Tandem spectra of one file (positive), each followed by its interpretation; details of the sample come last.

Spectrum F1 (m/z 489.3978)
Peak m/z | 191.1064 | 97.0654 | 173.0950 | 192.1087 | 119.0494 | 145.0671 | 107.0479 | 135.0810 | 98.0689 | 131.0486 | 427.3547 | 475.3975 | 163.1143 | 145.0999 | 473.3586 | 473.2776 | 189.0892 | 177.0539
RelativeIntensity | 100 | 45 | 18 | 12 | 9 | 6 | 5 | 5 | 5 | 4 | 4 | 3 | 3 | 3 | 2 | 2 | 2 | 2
ann | C12H15O2+ | C6H9O+ | C12H13O+ | - | C8H7O+ | - | C7H7O+ | C9H11O+ | - | C9H7O+ | - | - | - | - | - | - | - | -
What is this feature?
Best ion formula, uncertain: C31H53O4+. RT = 711 s

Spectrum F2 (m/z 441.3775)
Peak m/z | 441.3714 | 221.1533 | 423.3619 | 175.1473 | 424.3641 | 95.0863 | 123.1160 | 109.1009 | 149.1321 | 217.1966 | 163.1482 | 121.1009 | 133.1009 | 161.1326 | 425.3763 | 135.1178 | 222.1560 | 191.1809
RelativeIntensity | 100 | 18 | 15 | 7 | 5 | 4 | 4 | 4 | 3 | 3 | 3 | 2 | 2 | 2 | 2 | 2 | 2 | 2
ann | C30H49O2+ (precursor) | C14H21O2+ | C30H47O+ loss of H2O | C13H19+ | - | C7H11+ | - | C8H13+ | - | C16H25+ | C12H19+ | - | C10H13+ | C12H17+ | - | C10H15+ | - | C14H23+
What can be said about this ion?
Ion C30H49O2+, likely [M+H]+ of C30H48O2; structure open. RT = 712 s

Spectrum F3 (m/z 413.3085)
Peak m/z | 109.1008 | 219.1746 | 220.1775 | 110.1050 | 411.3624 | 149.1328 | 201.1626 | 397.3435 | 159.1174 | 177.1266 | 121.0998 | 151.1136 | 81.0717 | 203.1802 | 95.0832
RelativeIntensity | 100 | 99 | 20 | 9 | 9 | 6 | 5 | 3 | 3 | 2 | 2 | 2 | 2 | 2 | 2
ann | C8H13+ | C15H23O+ | - | - | - | - | C15H21+ | - | - | - | - | - | - | - | -
Which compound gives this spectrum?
Best ion formula, uncertain: C27H41O3+. RT = 713 s.
Possible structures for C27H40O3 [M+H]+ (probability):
CCCCC=CC(C)=CC=CC(=O)OC1CCC2CC(=O)C(=C(C)C)CC2(C)C1C (in silico): 0.08
CC=CCCC=CCCC=CC(=O)OC(=O)C=C(C)CCC=C(C)CCC=C(C)C: 0.06
not listed: 0.86

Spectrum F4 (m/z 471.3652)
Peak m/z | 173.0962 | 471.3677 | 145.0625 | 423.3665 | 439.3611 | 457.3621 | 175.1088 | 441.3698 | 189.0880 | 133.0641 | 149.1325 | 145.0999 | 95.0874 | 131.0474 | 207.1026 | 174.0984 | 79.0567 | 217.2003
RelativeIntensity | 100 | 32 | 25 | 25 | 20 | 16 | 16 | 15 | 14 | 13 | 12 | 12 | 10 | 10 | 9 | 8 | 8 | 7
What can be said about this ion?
Composition C25H52NaO6+; not identified further. This ion alone may not settle the call. RT = 713 s

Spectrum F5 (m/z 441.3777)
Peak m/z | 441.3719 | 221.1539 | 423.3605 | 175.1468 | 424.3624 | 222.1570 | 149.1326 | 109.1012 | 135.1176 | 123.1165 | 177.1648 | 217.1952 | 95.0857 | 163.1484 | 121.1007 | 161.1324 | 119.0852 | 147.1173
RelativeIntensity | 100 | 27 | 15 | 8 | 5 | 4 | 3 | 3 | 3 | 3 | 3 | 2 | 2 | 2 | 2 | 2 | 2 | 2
ann | C30H49O2+ (precursor) | C14H21O2+ | C30H47O+ loss of H2O | C13H19+ | - | - | - | C8H13+ | C10H15+ | - | C13H21+ | C16H25+ | C7H11+ | C12H19+ | - | C12H17+ | C9H11+ | -
Best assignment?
Ion C30H49O2+, likely [M+H]+ of C30H48O2; structure open. RT = 713 s

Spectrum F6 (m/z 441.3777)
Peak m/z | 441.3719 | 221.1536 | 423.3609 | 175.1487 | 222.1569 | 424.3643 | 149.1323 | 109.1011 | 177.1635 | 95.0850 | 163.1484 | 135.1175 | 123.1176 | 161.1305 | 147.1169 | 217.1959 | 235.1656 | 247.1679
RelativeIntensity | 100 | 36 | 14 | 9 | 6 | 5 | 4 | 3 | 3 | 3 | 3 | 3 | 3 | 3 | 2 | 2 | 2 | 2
ann | C30H49O2+ (precursor) | C14H21O2+ | C30H47O+ loss of H2O | C13H19+ | - | - | - | C8H13+ | C13H21+ | C7H11+ | C12H19+ | C10H15+ | - | - | - | C16H25+ | - | C16H23O2+
Best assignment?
Ion C30H49O2+, likely [M+H]+ of C30H48O2; structure open. RT = 715 s

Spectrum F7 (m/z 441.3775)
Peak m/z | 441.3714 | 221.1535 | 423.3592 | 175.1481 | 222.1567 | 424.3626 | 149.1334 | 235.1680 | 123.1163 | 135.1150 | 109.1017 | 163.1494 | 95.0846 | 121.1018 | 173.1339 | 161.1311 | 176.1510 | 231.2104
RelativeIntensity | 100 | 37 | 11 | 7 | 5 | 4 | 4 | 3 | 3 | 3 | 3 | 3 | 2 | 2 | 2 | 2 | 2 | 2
ann | C30H49O2+ (precursor) | C14H21O2+ | C30H47O+ loss of H2O | C13H19+ | - | - | - | C15H23O2+ | - | C10H15+ | C8H13+ | C12H19+ | C7H11+ | - | C13H17+ | C12H17+ | - | C17H27+
Annotation?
Ion C30H49O2+, likely [M+H]+ of C30H48O2; structure open. RT = 716 s

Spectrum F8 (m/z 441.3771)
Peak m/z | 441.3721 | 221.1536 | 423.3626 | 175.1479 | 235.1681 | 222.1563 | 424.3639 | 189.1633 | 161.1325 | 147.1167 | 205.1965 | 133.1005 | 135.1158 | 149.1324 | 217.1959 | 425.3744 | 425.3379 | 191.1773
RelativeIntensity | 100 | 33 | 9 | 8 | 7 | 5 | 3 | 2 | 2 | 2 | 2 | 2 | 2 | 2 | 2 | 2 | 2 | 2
ann | C30H49O2+ (precursor) | C14H21O2+ | C30H47O+ loss of H2O | C13H19+ | C15H23O2+ | - | - | C14H21+ | C12H17+ | - | C15H25+ | C10H13+ | C10H15+ | - | C16H25+ | - | C29H45O2+ loss of CH4 | C14H23+
Annotation?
Ion C30H49O2+, likely [M+H]+ of C30H48O2; structure open. RT = 717 s

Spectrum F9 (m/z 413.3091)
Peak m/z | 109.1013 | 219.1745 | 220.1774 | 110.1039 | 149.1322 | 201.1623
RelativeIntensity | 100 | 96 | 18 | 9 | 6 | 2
ann | C8H13+ | C15H23O+ | - | - | - | -
What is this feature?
Best ion formula, uncertain: C27H41O3+. RT = 717 s.
Possible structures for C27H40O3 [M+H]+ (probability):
CCCCC=CC(C)=CC=CC(=O)OC1CCC2CC(=O)C(=C(C)C)CC2(C)C1C (in silico): 0.08
CC=CCCC=CCCC=CC(=O)OC(=O)C=C(C)CCC=C(C)CCC=C(C)C: 0.06
not listed: 0.86

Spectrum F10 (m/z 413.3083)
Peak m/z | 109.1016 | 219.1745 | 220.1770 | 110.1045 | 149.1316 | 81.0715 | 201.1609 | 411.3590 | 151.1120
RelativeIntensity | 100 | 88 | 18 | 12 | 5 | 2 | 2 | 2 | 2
ann | C8H13+ | C15H23O+ | - | - | - | - | - | - | -
Best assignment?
Best ion formula, uncertain: C27H41O3+. RT = 718 s.
Possible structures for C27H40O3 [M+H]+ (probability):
CCCCC=CC(C)=CC=CC(=O)OC1CCC2CC(=O)C(=C(C)C)CC2(C)C1C (in silico): 0.08
CC=CCCC=CCCC=CC(=O)OC(=O)C=C(C)CCC=C(C)CCC=C(C)C: 0.06
not listed: 0.86

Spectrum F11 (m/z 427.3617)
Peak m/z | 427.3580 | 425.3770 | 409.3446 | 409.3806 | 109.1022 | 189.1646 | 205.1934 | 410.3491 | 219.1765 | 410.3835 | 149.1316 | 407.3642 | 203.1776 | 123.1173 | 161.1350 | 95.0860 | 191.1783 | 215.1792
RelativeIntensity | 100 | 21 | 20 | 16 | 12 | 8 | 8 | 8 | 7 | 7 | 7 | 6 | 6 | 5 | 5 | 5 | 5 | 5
ann | C29H47O2+ (precursor) | - | C29H45O+ loss of H2O | - | C8H13+ | C14H21+ | C15H25+ | - | C15H23O+ | - | - | - | C15H23+ | - | - | C7H11+ | C14H23+ | C16H23+
Which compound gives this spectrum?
Composition C29H47O2+; not identified further. A better scan would help confirm this. RT = 719 s

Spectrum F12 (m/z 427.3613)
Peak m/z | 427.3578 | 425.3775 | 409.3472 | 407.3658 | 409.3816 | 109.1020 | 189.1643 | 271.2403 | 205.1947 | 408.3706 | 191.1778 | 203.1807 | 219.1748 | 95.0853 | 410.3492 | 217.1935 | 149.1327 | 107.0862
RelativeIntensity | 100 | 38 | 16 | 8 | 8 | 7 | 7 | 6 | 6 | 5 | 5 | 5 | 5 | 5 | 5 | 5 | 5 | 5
ann | C29H47O2+ (precursor) | - | C29H45O+ loss of H2O | - | - | C8H13+ | C14H21+ | C20H31+ | C15H25+ | - | C14H23+ | C15H23+ | C15H23O+ | C7H11+ | - | C16H25+ | - | C8H11+
Best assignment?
Composition C29H47O2+; not identified further. RT = 721 s

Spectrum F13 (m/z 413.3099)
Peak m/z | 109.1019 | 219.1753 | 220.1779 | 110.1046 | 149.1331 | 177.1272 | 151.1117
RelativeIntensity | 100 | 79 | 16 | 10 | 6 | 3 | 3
ann | C8H13+ | C15H23O+ | - | - | - | - | -
What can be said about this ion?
Best ion formula, uncertain: C27H41O3+. RT = 723 s.
Possible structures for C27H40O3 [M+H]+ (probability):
CCCCC=CC(C)=CC=CC(=O)OC1CCC2CC(=O)C(=C(C)C)CC2(C)C1C (in silico): 0.08
CC=CCCC=CCCC=CC(=O)OC(=O)C=C(C)CCC=C(C)CCC=C(C)C: 0.06
not listed: 0.86

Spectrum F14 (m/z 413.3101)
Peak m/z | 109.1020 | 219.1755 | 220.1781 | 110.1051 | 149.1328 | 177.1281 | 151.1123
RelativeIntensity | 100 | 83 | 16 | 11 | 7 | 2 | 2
ann | C8H13+ | C15H23O+ | - | - | - | - | -
What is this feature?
Best ion formula, uncertain: C27H41O3+. RT = 724 s.
Possible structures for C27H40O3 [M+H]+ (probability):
CCCCC=CC(C)=CC=CC(=O)OC1CCC2CC(=O)C(=C(C)C)CC2(C)C1C (in silico): 0.08
CC=CCCC=CCCC=CC(=O)OC(=O)C=C(C)CCC=C(C)CCC=C(C)C: 0.06
not listed: 0.86

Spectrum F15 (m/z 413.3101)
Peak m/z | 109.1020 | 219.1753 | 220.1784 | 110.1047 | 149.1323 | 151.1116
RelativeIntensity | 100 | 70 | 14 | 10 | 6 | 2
ann | C8H13+ | C15H23O+ | - | - | - | -
Which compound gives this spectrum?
Best ion formula, uncertain: C27H41O3+. RT = 725 s.
Possible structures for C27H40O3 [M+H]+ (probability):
CCCCC=CC(C)=CC=CC(=O)OC1CCC2CC(=O)C(=C(C)C)CC2(C)C1C (in silico): 0.08
CC=CCCC=CCCC=CC(=O)OC(=O)C=C(C)CCC=C(C)CCC=C(C)C: 0.06
not listed: 0.86

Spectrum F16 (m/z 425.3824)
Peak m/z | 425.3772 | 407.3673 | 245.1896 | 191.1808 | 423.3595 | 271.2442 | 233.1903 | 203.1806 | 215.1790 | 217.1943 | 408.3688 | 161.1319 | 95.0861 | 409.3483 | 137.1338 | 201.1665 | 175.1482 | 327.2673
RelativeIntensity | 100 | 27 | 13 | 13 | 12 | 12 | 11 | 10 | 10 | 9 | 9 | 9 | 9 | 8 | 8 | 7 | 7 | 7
ann | C30H49O+ (precursor) | C30H47+ loss of H2O | C17H25O+ | C14H23+ | - | C20H31+ | C16H25O+ | C15H23+ | C16H23+ | C16H25+ | - | C12H17+ | C7H11+ | C29H45O+ loss of CH4 | C10H17+ | - | C13H19+ | C23H35O+ loss of C7H14
Which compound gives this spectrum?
Best ion formula, uncertain: C30H49O+. RT = 726 s

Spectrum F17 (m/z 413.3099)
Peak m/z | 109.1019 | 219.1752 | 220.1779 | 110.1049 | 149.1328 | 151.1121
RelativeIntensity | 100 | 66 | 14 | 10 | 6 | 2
ann | C8H13+ | C15H23O+ | - | - | - | -
What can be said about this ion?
Best ion formula, uncertain: C27H41O3+. RT = 726 s.
Possible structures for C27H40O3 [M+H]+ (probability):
CCCCC=CC(C)=CC=CC(=O)OC1CCC2CC(=O)C(=C(C)C)CC2(C)C1C (in silico): 0.08
CC=CCCC=CCCC=CC(=O)OC(=O)C=C(C)CCC=C(C)CCC=C(C)C: 0.06
not listed: 0.86

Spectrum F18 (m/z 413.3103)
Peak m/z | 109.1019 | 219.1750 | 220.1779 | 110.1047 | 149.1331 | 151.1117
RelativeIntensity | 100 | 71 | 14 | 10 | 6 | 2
ann | C8H13+ | C15H23O+ | - | - | - | -
What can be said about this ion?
Best ion formula, uncertain: C27H41O3+. RT = 727 s.
Possible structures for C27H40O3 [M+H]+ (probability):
CCCCC=CC(C)=CC=CC(=O)OC1CCC2CC(=O)C(=C(C)C)CC2(C)C1C (in silico): 0.08
CC=CCCC=CCCC=CC(=O)OC(=O)C=C(C)CCC=C(C)CCC=C(C)C: 0.06
not listed: 0.86

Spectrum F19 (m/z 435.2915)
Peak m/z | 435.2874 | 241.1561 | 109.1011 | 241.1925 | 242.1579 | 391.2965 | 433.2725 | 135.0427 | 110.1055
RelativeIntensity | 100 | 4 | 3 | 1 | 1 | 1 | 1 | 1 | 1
ann | C27H40NaO3+ (precursor) | - | C8H13+ | - | - | C26H40NaO+ loss of CO2 | - | - | -
Annotation?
Best ion formula, uncertain: C27H40NaO3+. This ion alone may not settle the call. RT = 728 s

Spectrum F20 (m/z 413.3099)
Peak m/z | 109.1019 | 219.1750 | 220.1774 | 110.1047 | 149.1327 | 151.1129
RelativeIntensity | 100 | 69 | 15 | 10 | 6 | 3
ann | C8H13+ | C15H23O+ | - | - | - | -
Best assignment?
Best ion formula, uncertain: C27H41O3+. RT = 728 s.
Possible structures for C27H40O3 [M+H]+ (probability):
CCCCC=CC(C)=CC=CC(=O)OC1CCC2CC(=O)C(=C(C)C)CC2(C)C1C (in silico): 0.08
CC=CCCC=CCCC=CC(=O)OC(=O)C=C(C)CCC=C(C)CCC=C(C)C: 0.06
not listed: 0.86

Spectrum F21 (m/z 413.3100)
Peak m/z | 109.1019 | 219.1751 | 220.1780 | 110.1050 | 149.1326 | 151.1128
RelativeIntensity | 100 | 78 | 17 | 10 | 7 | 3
ann | C8H13+ | C15H23O+ | - | - | - | -
Best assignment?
Best ion formula, uncertain: C27H41O3+. RT = 729 s.
Possible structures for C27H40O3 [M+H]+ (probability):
CCCCC=CC(C)=CC=CC(=O)OC1CCC2CC(=O)C(=C(C)C)CC2(C)C1C (in silico): 0.08
CC=CCCC=CCCC=CC(=O)OC(=O)C=C(C)CCC=C(C)CCC=C(C)C: 0.06
not listed: 0.86

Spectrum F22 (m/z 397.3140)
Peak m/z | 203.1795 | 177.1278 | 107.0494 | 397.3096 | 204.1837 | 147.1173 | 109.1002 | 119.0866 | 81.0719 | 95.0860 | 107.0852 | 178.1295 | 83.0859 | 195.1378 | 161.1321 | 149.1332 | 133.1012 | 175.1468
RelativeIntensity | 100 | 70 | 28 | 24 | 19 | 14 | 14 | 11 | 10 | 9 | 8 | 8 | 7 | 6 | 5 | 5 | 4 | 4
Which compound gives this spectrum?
Fragments with one fitting formula: 83.0859 C6H11+. RT = 730 s

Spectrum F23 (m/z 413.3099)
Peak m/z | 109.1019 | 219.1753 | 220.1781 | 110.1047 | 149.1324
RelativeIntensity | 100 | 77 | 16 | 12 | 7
ann | C8H13+ | C15H23O+ | - | - | -
Which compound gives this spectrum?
Best ion formula, uncertain: C27H41O3+. RT = 730 s.
Possible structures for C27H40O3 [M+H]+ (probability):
CCCCC=CC(C)=CC=CC(=O)OC1CCC2CC(=O)C(=C(C)C)CC2(C)C1C (in silico): 0.08
CC=CCCC=CCCC=CC(=O)OC(=O)C=C(C)CCC=C(C)CCC=C(C)C: 0.06
not listed: 0.86

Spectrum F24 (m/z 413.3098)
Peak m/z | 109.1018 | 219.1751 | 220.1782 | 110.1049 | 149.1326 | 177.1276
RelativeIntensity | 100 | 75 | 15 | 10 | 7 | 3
ann | C8H13+ | C15H23O+ | - | - | - | -
Which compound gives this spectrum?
Best ion formula, uncertain: C27H41O3+. RT = 731 s.
Possible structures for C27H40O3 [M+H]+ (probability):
CCCCC=CC(C)=CC=CC(=O)OC1CCC2CC(=O)C(=C(C)C)CC2(C)C1C (in silico): 0.08
CC=CCCC=CCCC=CC(=O)OC(=O)C=C(C)CCC=C(C)CCC=C(C)C: 0.06
not listed: 0.86

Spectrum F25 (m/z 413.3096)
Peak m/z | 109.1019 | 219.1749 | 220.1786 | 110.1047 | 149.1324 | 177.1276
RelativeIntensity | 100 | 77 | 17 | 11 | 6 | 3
ann | C8H13+ | C15H23O+ | - | - | - | -
What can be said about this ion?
Best ion formula, uncertain: C27H41O3+. RT = 732 s.
Possible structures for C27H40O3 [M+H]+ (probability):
CCCCC=CC(C)=CC=CC(=O)OC1CCC2CC(=O)C(=C(C)C)CC2(C)C1C (in silico): 0.08
CC=CCCC=CCCC=CC(=O)OC(=O)C=C(C)CCC=C(C)CCC=C(C)C: 0.06
not listed: 0.86

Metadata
Species: Euphorbia hyssopifolia
Mass spectrometer: Maxis II q-TOF
Preparation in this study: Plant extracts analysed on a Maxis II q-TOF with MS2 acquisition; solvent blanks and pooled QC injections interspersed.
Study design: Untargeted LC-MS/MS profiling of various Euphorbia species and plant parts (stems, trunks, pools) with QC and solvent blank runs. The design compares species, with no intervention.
Material: stem
Dataset: Various plant parts
